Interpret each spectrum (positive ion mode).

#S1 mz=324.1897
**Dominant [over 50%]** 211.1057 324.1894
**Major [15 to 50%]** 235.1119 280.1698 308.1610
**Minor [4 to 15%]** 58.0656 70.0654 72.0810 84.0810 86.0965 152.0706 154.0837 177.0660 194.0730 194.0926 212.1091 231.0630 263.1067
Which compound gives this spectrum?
C14H27N3NaO4+; most likely C14H27N3O4 as [M+Na]+. No structure assigned. This scan alone may not settle the call. tR 2.6 min.
Peak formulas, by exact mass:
324.1894: C14H27N3NaO4+ (precursor)
211.1057: C8H16N2NaO3+
177.0660: C9H9N2O2+
154.0837: C6H13NNaO2+
152.0706: C8H10NO2+
86.0965: C5H12N+
84.0810: C5H10N+
72.0810: C4H10N+
70.0654: C4H8N+
58.0656: C3H8N+

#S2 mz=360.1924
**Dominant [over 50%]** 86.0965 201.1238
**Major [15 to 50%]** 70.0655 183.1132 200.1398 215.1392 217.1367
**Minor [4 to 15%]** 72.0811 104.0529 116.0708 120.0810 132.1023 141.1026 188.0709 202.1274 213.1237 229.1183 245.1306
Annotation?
[M+H]+ of C19H25N3O4; a weak lead is Phe-Pro-Pro, NC(Cc1ccccc1)C(=O)N1CCCC1C(=O)N1CCCC1C(=O)O or something close to it. Likely class: Polypeptides. tR 2.6 min.
Possible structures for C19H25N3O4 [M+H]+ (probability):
69% Phe-Pro-Pro, NC(Cc1ccccc1)C(=O)N1CCCC1C(=O)N1CCCC1C(=O)O
31% other
Peak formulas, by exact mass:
229.1183: C10H17N2O4+
215.1392: C10H19N2O3+
213.1237: C10H17N2O3+
201.1238: C9H17N2O3+
200.1398: C9H18N3O2+
188.0709: C11H10NO2+
183.1132: C9H15N2O2+
141.1026: C7H13N2O+
132.1023: C6H14NO2+
120.0810: C8H10N+
116.0708: C5H10NO2+
86.0965: C5H12N+
72.0811: C4H10N+
70.0655: C4H8N+

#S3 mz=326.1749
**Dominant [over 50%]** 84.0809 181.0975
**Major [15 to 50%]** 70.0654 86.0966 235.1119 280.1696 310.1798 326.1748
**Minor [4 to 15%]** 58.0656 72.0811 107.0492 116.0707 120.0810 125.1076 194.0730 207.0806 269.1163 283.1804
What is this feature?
Best ion formula, uncertain: C20H24NO3+. tR 2.6 min.
Peak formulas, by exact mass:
326.1748: C20H24NO3+ (precursor)
280.1696: C19H22NO+
235.1119: C17H15O+
207.0806: C15H11O+
120.0810: C8H10N+
116.0707: C5H10NO2+
107.0492: C7H7O+
86.0966: C5H12N+
84.0809: C5H10N+
72.0811: C4H10N+
70.0654: C4H8N+
58.0656: C3H8N+

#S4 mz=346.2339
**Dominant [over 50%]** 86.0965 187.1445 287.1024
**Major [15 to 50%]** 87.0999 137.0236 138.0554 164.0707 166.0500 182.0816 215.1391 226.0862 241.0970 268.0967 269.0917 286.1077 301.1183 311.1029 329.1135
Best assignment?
C16H32N3O5+; most likely C16H31N3O5 as [M+H]+. No structure assigned. tR 2.6 min.
Peak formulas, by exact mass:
215.1391: C10H19N2O3+
187.1445: C9H19N2O2+
182.0816: C9H12NO3+
166.0500: C8H8NO3+
164.0707: C9H10NO2+
138.0554: C7H8NO2+
137.0236: C7H5O3+
86.0965: C5H12N+

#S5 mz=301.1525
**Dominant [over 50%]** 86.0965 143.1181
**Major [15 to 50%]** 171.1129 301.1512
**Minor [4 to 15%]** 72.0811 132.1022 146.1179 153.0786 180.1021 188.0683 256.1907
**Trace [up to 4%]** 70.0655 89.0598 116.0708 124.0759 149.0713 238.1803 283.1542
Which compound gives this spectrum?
Best ion formula, uncertain: C15H22N2NaO3+. Likely class: Carboxylic acids and derivatives. This scan alone may not settle the call. tR 2.6 min.
Peak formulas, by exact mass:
301.1512: C15H22N2NaO3+ (precursor)
188.0683: C9H11NNaO2+
180.1021: C10H14NO2+
171.1129: C8H15N2O2+
146.1179: C7H16NO2+
143.1181: C7H15N2O+
132.1022: C6H14NO2+
86.0965: C5H12N+
72.0811: C4H10N+

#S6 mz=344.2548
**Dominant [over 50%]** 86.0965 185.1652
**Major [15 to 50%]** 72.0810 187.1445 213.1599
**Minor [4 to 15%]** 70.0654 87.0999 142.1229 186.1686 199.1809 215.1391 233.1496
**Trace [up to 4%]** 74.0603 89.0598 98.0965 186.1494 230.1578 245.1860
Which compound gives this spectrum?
[M+H]+ of C17H33N3O4; a weak lead is Val-Leu-Ile, CCC(C)C(NC(=O)C(CC(C)C)NC(=O)C(N)C(C)C)C(=O)O or something close to it. Likely class: Polypeptides. tR 2.6 min.
Possible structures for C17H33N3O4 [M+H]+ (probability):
6% Val-Ile-Ile, CCC(C)C(NC(=O)C(NC(=O)C(N)C(C)C)C(C)CC)C(=O)O
4% Val-Ile-Leu, CCC(C)C(NC(=O)C(N)C(C)C)C(=O)NC(CC(C)C)C(=O)O
3% Val-Leu-Ile, CCC(C)C(NC(=O)C(CC(C)C)NC(=O)C(N)C(C)C)C(=O)O
87% other
Peak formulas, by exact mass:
233.1496: C10H21N2O4+
215.1391: C10H19N2O3+
213.1599: C11H21N2O2+
199.1809: C11H23N2O+
187.1445: C9H19N2O2+
185.1652: C10H21N2O+
142.1229: C8H16NO+
86.0965: C5H12N+
72.0810: C4H10N+
70.0654: C4H8N+

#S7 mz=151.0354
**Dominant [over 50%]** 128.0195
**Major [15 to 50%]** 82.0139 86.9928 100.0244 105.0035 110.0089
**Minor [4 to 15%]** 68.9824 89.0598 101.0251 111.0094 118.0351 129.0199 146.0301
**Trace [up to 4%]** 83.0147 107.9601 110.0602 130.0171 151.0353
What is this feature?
Likely magnesium adduct ion: MgC5H7N2O2+. tR 2.6 min.

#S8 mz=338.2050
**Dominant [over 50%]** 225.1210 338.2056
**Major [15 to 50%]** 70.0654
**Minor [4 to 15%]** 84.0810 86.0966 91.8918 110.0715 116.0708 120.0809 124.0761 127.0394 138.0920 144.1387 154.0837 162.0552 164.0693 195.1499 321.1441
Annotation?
C15H29N3NaO4+; most likely C15H29N3O4 as [M+Na]+. No structure assigned. This scan alone may not settle the call. tR 2.6 min.
Peak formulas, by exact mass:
338.2056: C15H29N3NaO4+ (precursor)
225.1210: C9H18N2NaO3+
195.1499: C11H19N2O+
164.0693: C7H11NNaO2+
162.0552: C9H8NO2+
154.0837: C6H13NNaO2+
144.1387: C8H18NO+
138.0920: C8H12NO+
127.0394: C6H7O3+
124.0761: C7H10NO+
120.0809: C8H10N+
116.0708: C5H10NO2+
110.0715: C5H8N3+
86.0966: C5H12N+
84.0810: C5H10N+
70.0654: C4H8N+

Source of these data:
Organism or sample type: Homo sapiens
Instrument: Q Exactive
Study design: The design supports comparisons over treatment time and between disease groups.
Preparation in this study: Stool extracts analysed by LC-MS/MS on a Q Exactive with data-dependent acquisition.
Sample: time: week 6; clinical group: Crohn's disease; material: feces
Project: Untargeted Metabolomics Samples UCSD
